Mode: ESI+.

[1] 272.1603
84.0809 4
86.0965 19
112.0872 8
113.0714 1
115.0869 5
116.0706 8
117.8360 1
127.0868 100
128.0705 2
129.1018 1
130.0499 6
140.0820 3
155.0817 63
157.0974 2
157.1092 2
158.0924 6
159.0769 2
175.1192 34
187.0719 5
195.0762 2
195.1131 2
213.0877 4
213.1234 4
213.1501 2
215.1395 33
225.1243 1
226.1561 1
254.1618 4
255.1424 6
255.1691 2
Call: By mass alone: 158.0924 C6H12N3O2+, 155.0817 C7H11N2O2+, 130.0499 C5H8NO3+, 116.0706 C5H10NO2+, 86.0965 C5H12N+. Possible markers: 86.0965 (leucine or isoleucine immonium). No confident formula. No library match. Elutes at 0.6 min.

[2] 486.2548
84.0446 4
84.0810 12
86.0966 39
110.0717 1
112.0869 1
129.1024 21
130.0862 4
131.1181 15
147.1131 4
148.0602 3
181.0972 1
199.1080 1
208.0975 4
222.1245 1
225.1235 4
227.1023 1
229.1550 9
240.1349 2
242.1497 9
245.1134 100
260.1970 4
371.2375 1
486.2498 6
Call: Tentative composition C21H36N5O8+. (p = 0.82). Elutes at 0.6 min.
Assigned peaks: 84.0810 C5H10N+ | 86.0966 C5H12N+ | 129.1024 C6H13N2O+ | 130.0862 C6H12NO2+ | 131.1181 C6H15N2O+ | 147.1131 C6H15N2O2+ | 229.1550 C11H21N2O3+ | 242.1497 C11H20N3O3+ | 245.1134 C10H17N2O5+

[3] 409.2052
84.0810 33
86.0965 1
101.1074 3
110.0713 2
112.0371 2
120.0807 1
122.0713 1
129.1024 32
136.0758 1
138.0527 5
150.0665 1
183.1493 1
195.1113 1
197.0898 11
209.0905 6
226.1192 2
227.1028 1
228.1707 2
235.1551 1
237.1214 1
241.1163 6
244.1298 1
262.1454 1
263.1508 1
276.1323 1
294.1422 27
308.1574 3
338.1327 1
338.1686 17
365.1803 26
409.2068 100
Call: Likely formula C17H30N4O6 ([M+Na]+, ion C17H30N4NaO6+). (p = 0.85). Elutes at 0.5 min.
Assigned peaks: 84.0810 C5H10N+ | 101.1074 C5H13N2+ | 110.0713 C5H8N3+ | 112.0371 C3H7NNaO2+ | 129.1024 C6H13N2O+ | 138.0527 C5H9NNaO2+ | 183.1493 C10H19N2O+ | 197.0898 C7H14N2NaO3+ | 209.0905 C8H14N2NaO3+ | 226.1192 C10H16N3O3+ | 228.1707 C11H22N3O2+ | 237.1214 C10H18N2NaO3+ | 241.1163 C9H18N2NaO4+ | 294.1422 C12H21N3NaO4+ | 308.1574 C13H23N3NaO4+ | 338.1686 C14H25N3NaO5+ loss of C3H5NO | 365.1803 C15H26N4NaO5+ loss of C2H4O | 409.2068 C17H30N4NaO6+ (precursor)
Possible structures for C17H30N4O6 [M+Na]+ (probability): CC(NC(=O)C1CCCN1C(=O)C(NC(=O)C(N)C(C)O)C(C)C)C(=O)O (in silico) 0.12 | CC(C)C(NC(=O)C(N)C(C)O)C(=O)N1CCCC1C(=O)N(C)CC(=O)O 0.06 | something else 0.82

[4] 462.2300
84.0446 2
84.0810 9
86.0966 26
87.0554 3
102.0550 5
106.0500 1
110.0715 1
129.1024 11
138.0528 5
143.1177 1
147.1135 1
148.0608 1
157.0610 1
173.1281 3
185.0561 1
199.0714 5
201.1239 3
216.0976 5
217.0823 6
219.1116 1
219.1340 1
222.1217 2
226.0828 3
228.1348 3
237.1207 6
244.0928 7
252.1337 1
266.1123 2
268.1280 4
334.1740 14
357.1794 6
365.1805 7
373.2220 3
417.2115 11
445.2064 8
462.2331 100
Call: By mass alone: 129.1024 C6H13N2O+, 106.0500 C3H8NO3+, 102.0550 C4H8NO2+, 87.0554 C3H7N2O+, 86.0966 C5H12N+, 84.0810 C5H10N+, 84.0446 C4H6NO+. Possible markers: 86.0966 (leucine or isoleucine immonium), 84.0810 (lysine or pipecolate immonium). No confident formula. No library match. Elutes at 0.6 min.

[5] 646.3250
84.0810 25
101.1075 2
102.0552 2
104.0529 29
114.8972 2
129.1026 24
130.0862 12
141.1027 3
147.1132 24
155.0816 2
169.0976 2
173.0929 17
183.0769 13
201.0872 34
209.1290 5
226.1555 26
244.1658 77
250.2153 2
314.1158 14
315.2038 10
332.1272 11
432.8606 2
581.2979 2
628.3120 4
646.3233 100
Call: [M+H]+ of C27H47N7O9S; probably CSCCC(NC(=O)C(C)NC(=O)C(N)CCC(=O)O)C(=O)NC(C)C(=O)N1CCCC1C(=O)NC(CCCCN)C(=O)O or a near isomer. Class: Polypeptides. (p = 0.74). Elutes at 0.5 min.
Assigned peaks: 84.0810 C5H10N+ | 104.0529 C4H10NS+ | 129.1026 C6H13N2O+ | 130.0862 C6H12NO2+ | 147.1132 C6H15N2O2+ | 173.0929 C7H13N2O3+ | 183.0769 C8H11N2O3+ | 201.0872 C8H13N2O4+ | 209.1290 C11H17N2O2+ | 226.1555 C11H20N3O2+ | 244.1658 C11H22N3O3+ | 315.2038 C14H27N4O4+ | 628.3120 C27H46N7O8S+ loss of H2O | 646.3233 C27H48N7O9S+ (precursor)
Possible structures for C27H47N7O9S [M+H]+ (probability): CSCCC(NC(=O)C(C)NC(=O)C(N)CCC(=O)O)C(=O)NC(C)C(=O)N1CCCC1C(=O)NC(CCCCN)C(=O)O 0.74 | something else 0.26

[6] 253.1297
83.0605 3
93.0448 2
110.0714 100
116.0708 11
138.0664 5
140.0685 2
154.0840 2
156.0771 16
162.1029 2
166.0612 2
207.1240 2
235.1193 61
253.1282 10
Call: Tentatively Histidylproline, NC(Cc1c[nH]cn1)C(=O)N1CCCC1C(=O)O or a related isomer (C11H16N4O3, [M+H]+). (p = 0.54). Elutes at 0.5 min.
Assigned peaks: 110.0714 C5H8N3+ | 116.0708 C5H10NO2+ | 138.0664 C6H8N3O+ | 156.0771 C6H10N3O2+ loss of C5H7NO | 235.1193 C11H15N4O2+ loss of H2O | 253.1282 C11H17N4O3+ (precursor)
Possible structures for C11H16N4O3 [M+H]+ (probability): Histidylproline, NC(Cc1c[nH]cn1)C(=O)N1CCCC1C(=O)O 0.54 | Pro-His, O=C(O)C(Cc1cnc[nH]1)NC(=O)C1CCCN1 0.03 | something else 0.43

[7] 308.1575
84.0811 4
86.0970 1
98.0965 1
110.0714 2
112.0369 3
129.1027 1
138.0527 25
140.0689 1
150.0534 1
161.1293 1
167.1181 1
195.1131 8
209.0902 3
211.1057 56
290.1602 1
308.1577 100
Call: Likely formula C13H23N3O4 ([M+Na]+, ion C13H23N3NaO4+). (p = 0.79). Elutes at 0.5 min.
Assigned peaks: 84.0811 C5H10N+ | 112.0369 C3H7NNaO2+ | 138.0527 C5H9NNaO2+ | 195.1131 C10H15N2O2+ | 209.0902 C8H14N2NaO3+ loss of C5H9NO | 211.1057 C8H16N2NaO3+ loss of C5H7NO | 308.1577 C13H23N3NaO4+ (precursor)
Possible structures for C13H23N3O4 [M+Na]+ (probability): Ala-Val-Pro, CC(N)C(=O)NC(C(=O)N1CCCC1C(=O)O)C(C)C 0.49 | something else 0.51

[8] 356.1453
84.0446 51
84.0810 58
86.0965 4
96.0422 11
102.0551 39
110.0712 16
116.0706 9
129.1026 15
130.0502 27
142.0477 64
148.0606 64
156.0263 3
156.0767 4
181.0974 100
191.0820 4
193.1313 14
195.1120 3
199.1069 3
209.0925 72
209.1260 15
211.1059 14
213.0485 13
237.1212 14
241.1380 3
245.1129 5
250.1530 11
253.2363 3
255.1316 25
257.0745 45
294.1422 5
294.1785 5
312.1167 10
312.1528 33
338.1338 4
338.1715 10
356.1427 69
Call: Likely formula C15H21N3O7 ([M+H]+, ion C15H22N3O7+). (p = 0.85). Elutes at 0.5 min.
Assigned peaks: 84.0446 C4H6NO+ | 84.0810 C5H10N+ | 86.0965 C5H12N+ | 102.0551 C4H8NO2+ | 110.0712 C5H8N3+ | 116.0706 C5H10NO2+ | 129.1026 C6H13N2O+ | 130.0502 C5H8NO3+ | 148.0606 C5H10NO4+ | 181.0974 C9H13N2O2+ | 209.0925 C10H13N2O3+ | 245.1129 C10H17N2O5+ | 338.1338 C15H20N3O6+ loss of H2O | 356.1427 C15H22N3O7+ (precursor)

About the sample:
Sample origin: Bacillus subtilis
Acquired on: Q Exactive
Sample: material: whole cells; medium: LB
Study: Bacilus subtilis fungus interaction II
